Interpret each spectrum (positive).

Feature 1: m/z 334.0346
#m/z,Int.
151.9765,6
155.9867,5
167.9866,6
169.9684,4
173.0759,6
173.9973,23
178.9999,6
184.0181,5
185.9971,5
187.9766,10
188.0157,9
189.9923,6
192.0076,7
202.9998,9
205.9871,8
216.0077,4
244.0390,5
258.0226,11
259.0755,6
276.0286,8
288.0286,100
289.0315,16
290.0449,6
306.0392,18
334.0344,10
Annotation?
Reads as iron adduct ion (FeC11H18O8+). (p = 0.80). It comes off at 143 s.

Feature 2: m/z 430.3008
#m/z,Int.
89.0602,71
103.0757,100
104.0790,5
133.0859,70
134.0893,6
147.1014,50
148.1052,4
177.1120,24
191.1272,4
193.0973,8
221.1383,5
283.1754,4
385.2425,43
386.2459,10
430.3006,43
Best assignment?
Losses from the precursor: C2H7N to 385.2425. Fragments with one fitting formula: 89.0602 C4H9O2+. It comes off at 145 s.

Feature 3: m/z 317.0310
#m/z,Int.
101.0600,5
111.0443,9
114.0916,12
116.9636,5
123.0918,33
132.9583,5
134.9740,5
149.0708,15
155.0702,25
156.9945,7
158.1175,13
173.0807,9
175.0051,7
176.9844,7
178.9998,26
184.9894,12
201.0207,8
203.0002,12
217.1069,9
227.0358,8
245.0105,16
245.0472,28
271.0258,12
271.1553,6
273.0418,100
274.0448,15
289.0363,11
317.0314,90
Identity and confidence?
Losses from the precursor: CO to 289.0363, CO2 to 273.0418, CH2O2 to 271.0258, C5H8O4 to 184.9894. It comes off at 147 s.

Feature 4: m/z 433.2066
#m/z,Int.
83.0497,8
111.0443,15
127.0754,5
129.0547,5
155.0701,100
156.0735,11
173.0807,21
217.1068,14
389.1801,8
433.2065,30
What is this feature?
[M+H]+ of C20H32O10; best candidate, uncertain: 1,4,7,14,17,20-hexaoxacyclohexacosane-8,13,21,26-tetrone, O=C1CCCCC(=O)OCCOCCOC(=O)CCCCC(=O)OCCOCCO1. Class: Carboxylic acids and derivatives. (p = 0.67). It comes off at 141 s.
Structure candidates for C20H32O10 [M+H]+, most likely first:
- 0.67 1,4,7,14,17,20-hexaoxacyclohexacosane-8,13,21,26-tetrone, O=C1CCCCC(=O)OCCOCCOC(=O)CCCCC(=O)OCCOCCO1
- 0.33 other

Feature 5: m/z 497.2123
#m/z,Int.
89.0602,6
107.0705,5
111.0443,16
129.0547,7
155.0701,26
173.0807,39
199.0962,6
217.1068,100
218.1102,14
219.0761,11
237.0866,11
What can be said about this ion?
Reads as magnesium adduct ion (MgC17H37N4O9S+). (p = 0.82). It comes off at 145 s.

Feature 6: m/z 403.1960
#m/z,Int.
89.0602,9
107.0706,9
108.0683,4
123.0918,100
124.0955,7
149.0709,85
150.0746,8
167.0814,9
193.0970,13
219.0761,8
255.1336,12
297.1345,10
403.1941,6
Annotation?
Fragments with one fitting formula: 123.0918 C7H11N2+, 107.0706 C4H11O3+, 89.0602 C4H9O2+. It comes off at 140 s.

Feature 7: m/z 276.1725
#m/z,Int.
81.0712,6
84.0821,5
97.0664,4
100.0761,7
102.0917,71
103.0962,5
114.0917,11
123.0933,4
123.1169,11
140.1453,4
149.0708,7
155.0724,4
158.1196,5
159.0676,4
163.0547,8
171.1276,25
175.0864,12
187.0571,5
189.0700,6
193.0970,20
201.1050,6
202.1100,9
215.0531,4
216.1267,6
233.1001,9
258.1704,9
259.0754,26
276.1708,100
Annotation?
Fragments with one fitting formula: 123.1169 C9H15+, 84.0821 C5H10N+, 81.0712 C6H9+. It comes off at 141 s.

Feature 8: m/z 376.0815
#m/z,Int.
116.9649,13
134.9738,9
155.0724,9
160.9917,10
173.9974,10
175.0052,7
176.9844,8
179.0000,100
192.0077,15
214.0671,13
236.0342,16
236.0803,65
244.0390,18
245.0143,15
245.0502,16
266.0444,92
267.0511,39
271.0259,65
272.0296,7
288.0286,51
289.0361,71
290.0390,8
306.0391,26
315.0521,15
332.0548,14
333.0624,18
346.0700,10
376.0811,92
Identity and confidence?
Ranked ion formulas (unconfirmed): C13H18N3O8S+, score 0.41. Losses from the precursor: CH2O to 346.0700, C5H8O4 to 244.0390. It comes off at 143 s.

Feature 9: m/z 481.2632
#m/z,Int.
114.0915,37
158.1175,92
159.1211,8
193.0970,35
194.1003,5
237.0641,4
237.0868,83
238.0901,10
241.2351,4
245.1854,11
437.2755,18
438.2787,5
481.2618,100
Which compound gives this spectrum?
Ion formula C20H42NaO11+; adduct and structure open. This ion alone may not settle the call. It comes off at 141 s.

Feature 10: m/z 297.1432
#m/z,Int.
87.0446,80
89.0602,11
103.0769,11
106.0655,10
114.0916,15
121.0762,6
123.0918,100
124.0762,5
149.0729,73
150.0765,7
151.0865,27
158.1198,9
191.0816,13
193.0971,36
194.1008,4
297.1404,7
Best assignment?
The ion at 149.0729 would be the monomer if this is a proton-bound dimer. Losses from the precursor: C6H10O4 to 151.0865. Fragments with one fitting formula: 123.0918 C7H11N2+, 121.0762 C7H9N2+, 106.0655 C7H8N+, 89.0602 C4H9O2+, 87.0446 C4H7O2+. It comes off at 140 s.

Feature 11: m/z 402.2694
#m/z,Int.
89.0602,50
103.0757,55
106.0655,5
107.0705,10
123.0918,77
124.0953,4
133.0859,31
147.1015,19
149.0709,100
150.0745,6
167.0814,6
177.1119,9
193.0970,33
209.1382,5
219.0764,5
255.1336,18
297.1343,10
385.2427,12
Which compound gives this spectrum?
Likely formula C17H36O9 ([M+NH4]+, ion C17H40NO9+). Much of the strong signal is not assigned to this ion. It comes off at 149 s.

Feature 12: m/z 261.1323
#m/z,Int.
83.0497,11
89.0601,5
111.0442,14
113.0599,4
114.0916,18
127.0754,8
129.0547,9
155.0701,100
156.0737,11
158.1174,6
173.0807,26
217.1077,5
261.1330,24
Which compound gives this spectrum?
Reads as magnesium adduct ion (MgC12H19N3O2+). (p = 0.65). It comes off at 140 s.

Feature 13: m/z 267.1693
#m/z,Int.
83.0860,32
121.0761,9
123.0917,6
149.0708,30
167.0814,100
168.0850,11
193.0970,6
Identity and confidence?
Best ion formula, uncertain: C14H23N2O3+. (p = 0.86). It comes off at 147 s.

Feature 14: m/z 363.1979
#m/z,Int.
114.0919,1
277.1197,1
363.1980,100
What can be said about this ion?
Ion formula C15H32NaO8+; adduct and structure open. This ion alone may not settle the call. It comes off at 139 s.

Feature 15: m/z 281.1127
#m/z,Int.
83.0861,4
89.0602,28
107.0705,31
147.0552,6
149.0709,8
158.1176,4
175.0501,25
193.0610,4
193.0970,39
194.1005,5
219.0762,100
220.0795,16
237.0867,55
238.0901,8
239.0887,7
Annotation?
Ranked ion formulas (unconfirmed): C13H17N2O5+, score 0.44. Fragments with one fitting formula: 107.0705 C4H11O3+, 89.0602 C4H9O2+. It comes off at 147 s.

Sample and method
Organism or sample type: Homo sapiens
Mass spectrometer: Q Exactive
Preparation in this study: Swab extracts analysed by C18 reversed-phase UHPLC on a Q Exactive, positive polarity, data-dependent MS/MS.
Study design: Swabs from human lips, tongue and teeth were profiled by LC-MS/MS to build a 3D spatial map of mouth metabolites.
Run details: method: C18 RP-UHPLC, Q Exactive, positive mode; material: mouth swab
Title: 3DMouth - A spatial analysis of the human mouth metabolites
